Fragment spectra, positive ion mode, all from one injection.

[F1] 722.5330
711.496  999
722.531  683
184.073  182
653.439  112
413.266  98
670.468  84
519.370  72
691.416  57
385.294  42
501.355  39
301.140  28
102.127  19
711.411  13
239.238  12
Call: Best ion formula, uncertain: C38H77NO9P+. Much of the strong signal is not assigned to this ion. It comes off at 303 s.

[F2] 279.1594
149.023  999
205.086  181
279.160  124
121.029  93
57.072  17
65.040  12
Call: Tentatively Dibutyl phthalate, CCCCOC(=O)c1ccccc1C(=O)OCCCC or a related isomer (C16H22O4, [M+H]+). It comes off at 299 s.
Assigned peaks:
279.160 C16H23O4+ (precursor)
205.086 C12H13O3+
149.023 C8H5O3+
121.029 C7H5O2+
Ranked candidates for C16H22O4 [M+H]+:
Octyl hydrogen phthalate, CCCCCCCCOC(=O)c1ccccc1C(=O)O 0.30
Dibutyl phthalate, CCCCOC(=O)c1ccccc1C(=O)OCCCC 0.12
Diisobutyl phthalate, CC(C)COC(=O)c1ccccc1C(=O)OCC(C)C 0.05
Butyl isobutyl phthalate, CCCCOC(=O)c1ccccc1C(=O)OCC(C)C 0.04
none of these 0.49

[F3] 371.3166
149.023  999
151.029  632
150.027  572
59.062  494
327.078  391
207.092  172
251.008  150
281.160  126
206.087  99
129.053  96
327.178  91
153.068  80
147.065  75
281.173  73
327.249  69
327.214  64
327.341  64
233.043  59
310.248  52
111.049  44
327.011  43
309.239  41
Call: Best ion formula, uncertain: C22H43O4+. The call may need more than this one scan. Much of the strong signal is not assigned to this ion. It comes off at 297 s.

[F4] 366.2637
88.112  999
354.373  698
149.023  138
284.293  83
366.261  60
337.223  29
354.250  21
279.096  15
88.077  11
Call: Best ion formula, uncertain: C21H36NO4+. May be an in-source fragment. It comes off at 300 s.
Assigned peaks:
366.261 C21H36NO4+ (precursor)
149.023 C8H5O3+
88.112 C5H14N+

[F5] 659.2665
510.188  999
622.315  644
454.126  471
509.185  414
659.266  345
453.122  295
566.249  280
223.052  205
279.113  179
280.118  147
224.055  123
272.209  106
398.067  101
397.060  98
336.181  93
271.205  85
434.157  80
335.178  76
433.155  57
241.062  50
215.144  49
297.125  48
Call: Best ion formula, uncertain: C33H50KO7P2+. It comes off at 282 s.

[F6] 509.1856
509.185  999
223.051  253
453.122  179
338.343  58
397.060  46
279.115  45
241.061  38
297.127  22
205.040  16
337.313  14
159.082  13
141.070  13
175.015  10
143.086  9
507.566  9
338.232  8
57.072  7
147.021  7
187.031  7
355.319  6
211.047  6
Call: Reads as metal adduct ion. It comes off at 281 s.

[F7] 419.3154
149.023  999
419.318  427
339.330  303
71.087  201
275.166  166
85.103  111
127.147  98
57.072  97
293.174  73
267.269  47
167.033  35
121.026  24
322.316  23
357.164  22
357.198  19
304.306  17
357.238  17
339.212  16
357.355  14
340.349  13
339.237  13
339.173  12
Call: C26H43O4+; most likely C26H42O4 as [M+H]+. No structure assigned. Class: Benzene and substituted derivatives. A better scan would help confirm this. It comes off at 292 s.
Assigned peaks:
419.318 C26H43O4+ (precursor)
293.174 C17H25O4+
267.269 C18H35O+
149.023 C8H5O3+
Ranked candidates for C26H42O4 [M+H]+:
Diisononyl phthalate, CC(C)CCCCCCOC(=O)c1ccccc1C(=O)OCCCCCCC(C)C 0.16
bis(4,6-dimethylheptyl) benzene-1,2-dicarboxylate, CC(C)CC(C)CCCOC(=O)c1ccccc1C(=O)OCCCC(C)CC(C)C 0.06
bis(4,5-dimethylheptyl) benzene-1,2-dicarboxylate, CCC(C)C(C)CCCOC(=O)c1ccccc1C(=O)OCCCC(C)C(C)CC 0.05
bis(5-ethylheptyl) benzene-1,2-dicarboxylate, CCC(CC)CCCCOC(=O)c1ccccc1C(=O)OCCCCC(CC)CC 0.05
CCCCC(C)CCCOC(=O)c1ccccc1C(=O)OCCCCCCC(C)C 0.03
none of these 0.65

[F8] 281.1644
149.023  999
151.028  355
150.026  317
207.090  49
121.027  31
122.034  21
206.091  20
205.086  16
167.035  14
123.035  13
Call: Best ion formula, uncertain: C16H23O4+. What was isolated is the M+2 isotope of that ion. It comes off at 297 s.

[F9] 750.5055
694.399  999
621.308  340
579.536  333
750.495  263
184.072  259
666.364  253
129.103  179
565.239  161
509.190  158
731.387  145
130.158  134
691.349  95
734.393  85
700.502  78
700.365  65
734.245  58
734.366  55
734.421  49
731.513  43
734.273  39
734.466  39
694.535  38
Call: Best ion formula, uncertain: C42H73NO8P+. A better scan would help confirm this. Much of the strong signal is not assigned to this ion. It comes off at 280 s.

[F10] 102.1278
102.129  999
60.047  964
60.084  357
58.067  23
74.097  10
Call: Best ion formula, uncertain: C6H16N+. It comes off at 297 s.

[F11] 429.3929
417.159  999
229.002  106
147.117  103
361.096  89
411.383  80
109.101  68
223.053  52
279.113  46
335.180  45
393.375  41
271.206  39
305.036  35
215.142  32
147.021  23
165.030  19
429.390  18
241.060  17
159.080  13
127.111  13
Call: Best ion formula, uncertain: C26H53O4+. Much of the strong signal is not assigned to this ion. It comes off at 274 s.

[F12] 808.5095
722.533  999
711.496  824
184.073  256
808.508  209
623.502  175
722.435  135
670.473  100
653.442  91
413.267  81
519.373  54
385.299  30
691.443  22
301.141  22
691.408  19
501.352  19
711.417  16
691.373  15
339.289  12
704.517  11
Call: Best ion formula, uncertain: C44H75NO10P+. It comes off at 304 s.
Assigned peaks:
808.508 C44H75NO10P+ (precursor)
722.435 C39H65NO9P+
711.496 C40H72O8P+
184.073 C5H15NO4P+

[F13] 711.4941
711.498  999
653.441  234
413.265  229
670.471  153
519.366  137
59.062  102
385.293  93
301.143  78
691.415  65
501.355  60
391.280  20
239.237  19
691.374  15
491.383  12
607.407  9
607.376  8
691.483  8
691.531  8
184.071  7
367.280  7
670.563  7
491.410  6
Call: Best ion formula, uncertain: C40H72O8P+. Another ion of the same compound would help confirm this. It comes off at 303 s.

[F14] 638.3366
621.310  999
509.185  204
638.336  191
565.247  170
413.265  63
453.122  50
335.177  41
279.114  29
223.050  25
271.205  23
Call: Best ion formula, uncertain: C33H54NO7P2+. It comes off at 298 s.
Assigned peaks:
638.336 C33H54NO7P2+ (precursor)
621.310 C33H51O7P2+
565.247 C29H43O7P2+
509.185 C25H35O7P2+
453.122 C21H27O7P2+
Ranked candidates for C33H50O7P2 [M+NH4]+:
CC(C)(C)c1ccc(OP2OCC3(CO2)COP(=O)(Oc2ccc(C(C)(C)C)cc2C(C)(C)C)OC3)c(C(C)(C)C)c1 0.39
none of these 0.61

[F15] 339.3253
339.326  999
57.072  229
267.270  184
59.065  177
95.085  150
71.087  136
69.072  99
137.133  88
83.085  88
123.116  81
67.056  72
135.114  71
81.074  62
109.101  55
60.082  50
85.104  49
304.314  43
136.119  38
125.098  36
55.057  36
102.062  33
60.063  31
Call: Best ion formula, uncertain: C22H43O2+. The call may need more than this one scan. It comes off at 292 s.

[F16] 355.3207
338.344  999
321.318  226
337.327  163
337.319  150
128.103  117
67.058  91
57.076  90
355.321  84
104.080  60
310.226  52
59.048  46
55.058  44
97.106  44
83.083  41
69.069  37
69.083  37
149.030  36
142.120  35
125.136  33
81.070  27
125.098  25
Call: Best ion formula, uncertain: C22H43O3+. Much of the strong signal is not assigned to this ion. It comes off at 281 s.

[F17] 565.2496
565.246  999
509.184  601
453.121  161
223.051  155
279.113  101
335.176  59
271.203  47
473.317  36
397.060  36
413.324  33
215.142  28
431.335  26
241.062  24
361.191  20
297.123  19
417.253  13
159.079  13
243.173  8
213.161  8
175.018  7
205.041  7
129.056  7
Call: Best ion formula, uncertain: C29H43O7P2+. It comes off at 278 s.
Assigned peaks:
565.246 C29H43O7P2+ (precursor)
509.184 C25H35O7P2+
453.121 C21H27O7P2+
397.060 C17H19O7P2+
241.062 C11H14O4P+
223.051 C11H12O3P+
215.142 C15H19O+

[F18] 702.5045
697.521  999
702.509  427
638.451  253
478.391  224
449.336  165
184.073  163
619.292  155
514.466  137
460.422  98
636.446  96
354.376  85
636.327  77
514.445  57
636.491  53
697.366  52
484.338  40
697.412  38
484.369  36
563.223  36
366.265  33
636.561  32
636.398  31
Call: Best ion formula, uncertain: C38H73NO8P+. It comes off at 301 s.

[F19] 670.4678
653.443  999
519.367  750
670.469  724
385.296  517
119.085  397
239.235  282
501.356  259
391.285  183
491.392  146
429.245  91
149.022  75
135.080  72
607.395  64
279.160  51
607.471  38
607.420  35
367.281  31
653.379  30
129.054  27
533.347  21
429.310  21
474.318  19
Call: Best ion formula, uncertain: C40H64NO7+. It comes off at 303 s.
Assigned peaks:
670.469 C40H64NO7+ (precursor)
653.443 C40H61O7+
519.367 C31H51O6+
501.356 C31H49O5+
491.392 C27H55O7+
391.285 C24H39O4+
385.296 C22H41O5+
279.160 C16H23O4+
135.080 C9H11O+
119.085 C9H11+

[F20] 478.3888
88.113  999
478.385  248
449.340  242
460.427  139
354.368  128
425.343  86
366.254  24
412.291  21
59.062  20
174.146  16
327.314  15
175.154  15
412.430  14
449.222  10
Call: Best ion formula, uncertain: C29H52NO4+. Class: Steroids and steroid derivatives. It comes off at 300 s.
Assigned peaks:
478.385 C29H52NO4+ (precursor)
425.343 C29H45O2+
88.113 C5H14N+

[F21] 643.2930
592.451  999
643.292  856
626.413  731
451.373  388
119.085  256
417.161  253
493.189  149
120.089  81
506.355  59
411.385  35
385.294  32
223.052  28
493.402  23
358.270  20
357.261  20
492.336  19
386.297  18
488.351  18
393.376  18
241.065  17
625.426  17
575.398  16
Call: Composition C33H50NaO7P2+; not identified further. Another ion of the same compound would help confirm this. Much of the strong signal is not assigned to this ion. It comes off at 274 s.

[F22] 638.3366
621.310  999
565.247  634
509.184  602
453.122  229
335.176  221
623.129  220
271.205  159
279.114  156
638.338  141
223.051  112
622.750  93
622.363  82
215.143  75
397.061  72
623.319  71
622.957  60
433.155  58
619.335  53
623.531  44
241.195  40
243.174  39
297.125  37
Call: Best ion formula, uncertain: C33H54NO7P2+. It comes off at 277 s.
Assigned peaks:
638.338 C33H54NO7P2+ (precursor)
621.310 C33H51O7P2+
565.247 C29H43O7P2+
509.184 C25H35O7P2+
453.122 C21H27O7P2+
433.155 C19H31O7P2+
397.061 C17H19O7P2+
279.114 C15H20O3P+
271.205 C19H27O+
223.051 C11H12O3P+
215.143 C15H19O+
Ranked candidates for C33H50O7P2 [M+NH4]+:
CC(C)(C)c1ccc(OP2OCC3(CO2)COP(=O)(Oc2ccc(C(C)(C)C)cc2C(C)(C)C)OC3)c(C(C)(C)C)c1 0.39
none of these 0.61

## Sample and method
Method: QTOF positive mode
Run type: pooled QC
Data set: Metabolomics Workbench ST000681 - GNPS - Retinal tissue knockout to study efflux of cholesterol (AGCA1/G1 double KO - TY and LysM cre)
